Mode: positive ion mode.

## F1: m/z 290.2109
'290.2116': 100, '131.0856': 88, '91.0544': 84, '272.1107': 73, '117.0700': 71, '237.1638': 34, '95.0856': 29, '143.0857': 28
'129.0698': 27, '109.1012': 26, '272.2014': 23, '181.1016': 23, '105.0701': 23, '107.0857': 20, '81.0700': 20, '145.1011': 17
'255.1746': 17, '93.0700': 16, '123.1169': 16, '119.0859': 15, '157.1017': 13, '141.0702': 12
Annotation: Fragments with one fitting formula: 143.0857 C11H11+, 131.0856 C10H11+, 129.0698 C10H9+, 123.1169 C9H15+, 119.0859 C9H11+, 117.0700 C9H9+, 109.1012 C8H13+, 107.0857 C8H11+, 105.0701 C8H9+, 95.0856 C7H11+, 93.0700 C7H9+, 91.0544 C7H7+, 81.0700 C6H9+. Commonly read as 91.0544 (benzyl or tropylium), though other structures fit. Elutes at 415 s.

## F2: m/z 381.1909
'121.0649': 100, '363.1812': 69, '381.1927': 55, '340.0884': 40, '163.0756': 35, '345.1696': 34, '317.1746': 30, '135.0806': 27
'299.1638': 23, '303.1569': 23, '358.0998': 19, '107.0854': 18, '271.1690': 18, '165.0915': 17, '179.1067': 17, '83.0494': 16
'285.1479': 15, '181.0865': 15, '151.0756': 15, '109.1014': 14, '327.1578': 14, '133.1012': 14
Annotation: Fragments with one fitting formula: 165.0915 C10H13O2+, 135.0806 C9H11O+, 121.0649 C8H9O+, 109.1014 C8H13+, 107.0854 C8H11+, 83.0494 C5H7O+. Elutes at 417 s.

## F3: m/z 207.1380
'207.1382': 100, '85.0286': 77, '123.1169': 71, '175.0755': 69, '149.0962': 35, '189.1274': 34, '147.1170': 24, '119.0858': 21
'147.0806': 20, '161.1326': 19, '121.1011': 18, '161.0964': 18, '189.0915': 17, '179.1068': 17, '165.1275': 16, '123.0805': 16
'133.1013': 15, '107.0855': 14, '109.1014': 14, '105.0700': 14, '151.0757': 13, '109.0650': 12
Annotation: Fragments with one fitting formula: 165.1275 C11H17O+, 161.1326 C12H17+, 151.0757 C9H11O2+, 149.0962 C10H13O+, 147.1170 C11H15+, 123.1169 C9H15+, 123.0805 C8H11O+, 119.0858 C9H11+, 109.1014 C8H13+, 109.0650 C7H9O+, 107.0855 C8H11+, 105.0700 C8H9+, 85.0286 C4H5O2+. Elutes at 449 s.

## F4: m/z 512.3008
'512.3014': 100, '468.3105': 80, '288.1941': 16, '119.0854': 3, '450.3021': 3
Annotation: Not annotated. Elutes at 457 s.

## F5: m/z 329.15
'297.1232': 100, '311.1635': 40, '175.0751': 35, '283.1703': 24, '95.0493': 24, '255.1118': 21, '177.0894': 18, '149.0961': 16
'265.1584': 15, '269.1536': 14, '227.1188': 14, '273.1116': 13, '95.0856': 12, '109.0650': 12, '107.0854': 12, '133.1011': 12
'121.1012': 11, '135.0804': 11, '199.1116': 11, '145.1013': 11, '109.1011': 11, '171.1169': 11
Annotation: Fragments with one fitting formula: 171.1169 C13H15+, 149.0961 C10H13O+, 135.0804 C9H11O+, 109.1011 C8H13+, 109.0650 C7H9O+, 107.0854 C8H11+, 95.0856 C7H11+, 95.0493 C6H7O+. Elutes at 467 s.

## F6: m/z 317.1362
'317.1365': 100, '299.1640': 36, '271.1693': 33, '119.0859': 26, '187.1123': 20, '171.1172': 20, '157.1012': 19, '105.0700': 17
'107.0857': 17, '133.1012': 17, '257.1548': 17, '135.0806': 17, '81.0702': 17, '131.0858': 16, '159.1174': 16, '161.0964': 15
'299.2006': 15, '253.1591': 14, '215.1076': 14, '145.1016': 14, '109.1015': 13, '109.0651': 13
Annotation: Fragments with one fitting formula: 171.1172 C13H15+, 159.1174 C12H15+, 135.0806 C9H11O+, 131.0858 C10H11+, 119.0859 C9H11+, 109.1015 C8H13+, 109.0651 C7H9O+, 107.0857 C8H11+, 105.0700 C8H9+, 81.0702 C6H9+. Elutes at 477 s.

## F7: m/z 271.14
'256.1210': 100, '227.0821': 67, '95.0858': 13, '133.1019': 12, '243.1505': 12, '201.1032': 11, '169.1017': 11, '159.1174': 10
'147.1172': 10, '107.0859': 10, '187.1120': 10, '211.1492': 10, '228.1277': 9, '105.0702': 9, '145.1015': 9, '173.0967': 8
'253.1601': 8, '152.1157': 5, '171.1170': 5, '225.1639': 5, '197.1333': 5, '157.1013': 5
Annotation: Fragments with one fitting formula: 171.1170 C13H15+, 95.0858 C7H11+. Elutes at 484 s.

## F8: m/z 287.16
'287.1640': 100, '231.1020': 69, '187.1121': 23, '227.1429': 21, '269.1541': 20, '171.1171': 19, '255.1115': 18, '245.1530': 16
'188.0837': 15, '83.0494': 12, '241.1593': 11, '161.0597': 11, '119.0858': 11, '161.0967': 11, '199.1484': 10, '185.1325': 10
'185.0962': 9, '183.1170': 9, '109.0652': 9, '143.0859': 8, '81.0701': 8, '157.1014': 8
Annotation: Fragments with one fitting formula: 119.0858 C9H11+, 109.0652 C7H9O+, 83.0494 C5H7O+, 81.0701 C6H9+. Elutes at 495 s.

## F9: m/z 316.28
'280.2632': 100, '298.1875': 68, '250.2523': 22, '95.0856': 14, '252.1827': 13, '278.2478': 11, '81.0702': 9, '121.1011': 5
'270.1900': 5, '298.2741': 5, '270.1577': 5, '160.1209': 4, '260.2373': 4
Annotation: Fragments with one fitting formula: 95.0856 C7H11+, 81.0702 C6H9+. Elutes at 544 s.

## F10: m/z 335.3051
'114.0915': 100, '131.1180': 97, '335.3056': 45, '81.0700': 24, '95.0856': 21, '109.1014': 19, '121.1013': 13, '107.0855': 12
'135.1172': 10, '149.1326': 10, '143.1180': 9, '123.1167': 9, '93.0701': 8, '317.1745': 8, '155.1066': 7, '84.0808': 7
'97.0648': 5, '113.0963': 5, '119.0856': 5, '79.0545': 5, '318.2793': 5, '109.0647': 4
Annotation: Fragments with one fitting formula: 149.1326 C11H17+, 143.1180 C7H15N2O+, 135.1172 C10H15+, 131.1180 C6H15N2O+, 123.1167 C9H15+, 114.0915 C6H12NO+, 109.1014 C8H13+, 107.0855 C8H11+, 95.0856 C7H11+, 93.0701 C7H9+, 84.0808 C5H10N+, 81.0700 C6H9+. Elutes at 544 s.

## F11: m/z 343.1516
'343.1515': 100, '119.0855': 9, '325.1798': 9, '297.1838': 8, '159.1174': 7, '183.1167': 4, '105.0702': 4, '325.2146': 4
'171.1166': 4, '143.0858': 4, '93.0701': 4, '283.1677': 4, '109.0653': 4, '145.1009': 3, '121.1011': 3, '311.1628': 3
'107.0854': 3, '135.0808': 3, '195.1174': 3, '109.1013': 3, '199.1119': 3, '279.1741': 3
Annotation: Fragments with one fitting formula: 171.1166 C13H15+, 159.1174 C12H15+, 143.0858 C11H11+, 135.0808 C9H11O+, 119.0855 C9H11+, 109.1013 C8H13+, 109.0653 C7H9O+, 107.0854 C8H11+, 105.0702 C8H9+, 93.0701 C7H9+. Elutes at 556 s.

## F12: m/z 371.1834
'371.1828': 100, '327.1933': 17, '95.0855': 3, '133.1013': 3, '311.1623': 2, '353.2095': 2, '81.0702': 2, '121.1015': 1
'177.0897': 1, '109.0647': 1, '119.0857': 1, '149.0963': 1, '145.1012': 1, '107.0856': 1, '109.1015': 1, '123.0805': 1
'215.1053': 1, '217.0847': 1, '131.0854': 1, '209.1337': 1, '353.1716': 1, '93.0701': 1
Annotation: Fragments with one fitting formula: 149.0963 C10H13O+, 131.0854 C10H11+, 123.0805 C8H11O+, 119.0857 C9H11+, 109.1015 C8H13+, 109.0647 C7H9O+, 107.0856 C8H11+, 95.0855 C7H11+, 93.0701 C7H9+, 81.0702 C6H9+. Elutes at 564 s.

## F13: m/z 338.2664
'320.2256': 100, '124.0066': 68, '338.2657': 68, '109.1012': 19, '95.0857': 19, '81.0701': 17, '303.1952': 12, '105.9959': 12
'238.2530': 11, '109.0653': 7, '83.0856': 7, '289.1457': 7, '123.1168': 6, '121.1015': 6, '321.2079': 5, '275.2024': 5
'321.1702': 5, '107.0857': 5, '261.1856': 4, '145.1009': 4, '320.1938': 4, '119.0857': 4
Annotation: Fragments with one fitting formula: 123.1168 C9H15+, 109.1012 C8H13+, 109.0653 C7H9O+, 95.0857 C7H11+, 83.0856 C6H11+, 81.0701 C6H9+. Elutes at 570 s.

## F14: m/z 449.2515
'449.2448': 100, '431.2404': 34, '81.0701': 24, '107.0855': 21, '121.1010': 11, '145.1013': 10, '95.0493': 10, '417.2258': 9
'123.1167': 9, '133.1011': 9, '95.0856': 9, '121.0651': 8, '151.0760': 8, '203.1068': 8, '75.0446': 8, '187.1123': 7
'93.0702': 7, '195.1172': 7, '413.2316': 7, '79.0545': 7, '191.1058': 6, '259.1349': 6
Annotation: Fragments with one fitting formula: 151.0760 C9H11O2+, 123.1167 C9H15+, 121.0651 C8H9O+, 107.0855 C8H11+, 95.0856 C7H11+, 95.0493 C6H7O+, 93.0702 C7H9+, 81.0701 C6H9+, 79.0545 C6H7+, 75.0446 C3H7O2+. Elutes at 574 s.

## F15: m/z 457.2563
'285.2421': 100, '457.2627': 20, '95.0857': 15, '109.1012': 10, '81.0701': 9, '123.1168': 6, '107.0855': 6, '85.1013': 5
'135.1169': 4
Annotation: Fragments with one fitting formula: 123.1168 C9H15+, 109.1012 C8H13+, 107.0855 C8H11+, 95.0857 C7H11+, 85.1013 C6H13+, 81.0701 C6H9+. Elutes at 584 s.

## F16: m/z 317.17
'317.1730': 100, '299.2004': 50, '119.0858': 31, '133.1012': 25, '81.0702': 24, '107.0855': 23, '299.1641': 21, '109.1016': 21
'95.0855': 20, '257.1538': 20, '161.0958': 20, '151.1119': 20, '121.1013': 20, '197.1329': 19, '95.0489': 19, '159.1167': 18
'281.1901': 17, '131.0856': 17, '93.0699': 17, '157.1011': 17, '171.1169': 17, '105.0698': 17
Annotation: Fragments with one fitting formula: 171.1169 C13H15+, 159.1167 C12H15+, 151.1119 C10H15O+, 131.0856 C10H11+, 119.0858 C9H11+, 109.1016 C8H13+, 107.0855 C8H11+, 105.0698 C8H9+, 95.0855 C7H11+, 93.0699 C7H9+, 81.0702 C6H9+. Elutes at 590 s.

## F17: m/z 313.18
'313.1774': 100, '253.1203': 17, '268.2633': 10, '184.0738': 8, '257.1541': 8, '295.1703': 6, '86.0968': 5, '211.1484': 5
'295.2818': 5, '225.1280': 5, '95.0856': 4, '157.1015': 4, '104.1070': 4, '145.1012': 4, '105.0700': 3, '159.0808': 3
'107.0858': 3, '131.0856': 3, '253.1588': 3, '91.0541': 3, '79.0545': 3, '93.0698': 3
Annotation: Fragments with one fitting formula: 131.0856 C10H11+, 107.0858 C8H11+, 105.0700 C8H9+, 104.1070 C5H14NO+, 95.0856 C7H11+, 93.0698 C7H9+, 91.0541 C7H7+, 86.0968 C5H12N+, 79.0545 C6H7+. Commonly read as 104.1070 (choline), 91.0541 (benzyl or tropylium), though other structures fit. Elutes at 595 s.

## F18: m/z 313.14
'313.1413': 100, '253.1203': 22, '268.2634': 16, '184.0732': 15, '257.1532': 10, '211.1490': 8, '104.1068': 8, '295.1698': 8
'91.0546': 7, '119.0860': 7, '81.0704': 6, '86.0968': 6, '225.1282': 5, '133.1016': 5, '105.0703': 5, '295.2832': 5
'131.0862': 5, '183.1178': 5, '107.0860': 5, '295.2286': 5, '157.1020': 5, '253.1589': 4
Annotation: Fragments with one fitting formula: 131.0862 C10H11+, 119.0860 C9H11+, 107.0860 C8H11+, 105.0703 C8H9+, 104.1068 C5H14NO+, 91.0546 C7H7+, 86.0968 C5H12N+, 81.0704 C6H9+. Commonly read as 104.1068 (choline), 91.0546 (benzyl or tropylium), though other structures fit. Elutes at 595 s.

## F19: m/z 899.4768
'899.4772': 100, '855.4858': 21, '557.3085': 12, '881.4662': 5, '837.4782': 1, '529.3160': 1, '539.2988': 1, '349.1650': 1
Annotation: Unknown. Elutes at 604 s.

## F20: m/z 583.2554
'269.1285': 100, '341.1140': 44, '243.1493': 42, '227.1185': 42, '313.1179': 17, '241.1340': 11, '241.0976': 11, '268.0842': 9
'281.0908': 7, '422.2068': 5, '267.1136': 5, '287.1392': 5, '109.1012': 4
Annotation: Unassigned. Elutes at 610 s.

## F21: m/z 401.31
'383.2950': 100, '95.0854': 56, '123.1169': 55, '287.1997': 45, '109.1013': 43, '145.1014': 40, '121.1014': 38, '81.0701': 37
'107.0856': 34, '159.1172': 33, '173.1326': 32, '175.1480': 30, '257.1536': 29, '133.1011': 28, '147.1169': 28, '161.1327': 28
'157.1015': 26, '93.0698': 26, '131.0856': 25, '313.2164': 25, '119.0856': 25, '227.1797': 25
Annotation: Fragments with one fitting formula: 173.1326 C13H17+, 161.1327 C12H17+, 159.1172 C12H15+, 147.1169 C11H15+, 131.0856 C10H11+, 123.1169 C9H15+, 119.0856 C9H11+, 109.1013 C8H13+, 107.0856 C8H11+, 95.0854 C7H11+, 93.0698 C7H9+, 81.0701 C6H9+. Elutes at 628 s.

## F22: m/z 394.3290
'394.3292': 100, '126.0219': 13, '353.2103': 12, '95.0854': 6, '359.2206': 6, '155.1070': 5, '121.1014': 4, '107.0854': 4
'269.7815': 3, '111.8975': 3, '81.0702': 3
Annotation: Fragments with one fitting formula: 155.1070 C9H15O2+, 107.0854 C8H11+, 95.0854 C7H11+, 81.0702 C6H9+. Elutes at 630 s.

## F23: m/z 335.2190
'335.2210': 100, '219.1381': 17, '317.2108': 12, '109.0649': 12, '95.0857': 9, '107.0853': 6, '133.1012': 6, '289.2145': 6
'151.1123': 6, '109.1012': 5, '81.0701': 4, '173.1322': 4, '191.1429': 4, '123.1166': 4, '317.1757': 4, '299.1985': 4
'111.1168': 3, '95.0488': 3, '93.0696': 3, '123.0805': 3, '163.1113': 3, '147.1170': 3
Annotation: Fragments with one fitting formula: 151.1123 C10H15O+, 123.1166 C9H15+, 123.0805 C8H11O+, 111.1168 C8H15+, 109.1012 C8H13+, 109.0649 C7H9O+, 107.0853 C8H11+, 95.0857 C7H11+, 93.0696 C7H9+, 81.0701 C6H9+. Elutes at 630 s.

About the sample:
Source given for the study: environmental samples
Acquired on: Q Exactive
Latitude and longitude as deposited: 34.85 N, 121.52 W
Extract: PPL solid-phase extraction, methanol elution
Material: seawater dissolved organic matter
Method: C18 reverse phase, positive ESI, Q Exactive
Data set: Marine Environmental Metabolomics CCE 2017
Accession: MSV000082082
